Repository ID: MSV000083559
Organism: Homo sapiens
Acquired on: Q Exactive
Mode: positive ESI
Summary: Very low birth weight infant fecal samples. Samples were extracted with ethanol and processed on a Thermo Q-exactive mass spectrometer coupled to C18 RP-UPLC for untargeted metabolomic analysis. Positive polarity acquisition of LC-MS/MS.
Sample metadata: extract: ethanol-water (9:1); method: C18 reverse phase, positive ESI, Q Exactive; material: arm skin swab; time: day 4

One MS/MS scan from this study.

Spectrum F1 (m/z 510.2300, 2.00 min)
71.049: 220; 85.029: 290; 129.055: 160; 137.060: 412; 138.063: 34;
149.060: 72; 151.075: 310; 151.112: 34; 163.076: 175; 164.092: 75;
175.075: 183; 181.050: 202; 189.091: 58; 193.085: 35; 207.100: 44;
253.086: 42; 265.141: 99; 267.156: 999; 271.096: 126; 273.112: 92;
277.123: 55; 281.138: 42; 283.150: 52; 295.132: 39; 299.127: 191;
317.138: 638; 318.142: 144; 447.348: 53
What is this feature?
Ion formula probably C25H36NO10+.
Assigned peaks: 71.049 C4H7O+ | 85.029 C4H5O2+ | 129.055 C6H9O3+ | 137.060 C8H9O2+ | 149.060 C9H9O2+ | 151.075 C9H11O2+ | 163.076 C10H11O2+ | 164.092 C6H14NO4+ | 175.075 C11H11O2+ | 181.050 C9H9O4+ | 189.091 C12H13O2+ | 253.086 C16H13O3+ | 271.096 C16H15O4+ | 273.112 C16H17O4+ | 277.123 C19H17O2+ | 281.138 C15H21O5+ | 299.127 C18H19O4+ | 317.138 C18H21O5+
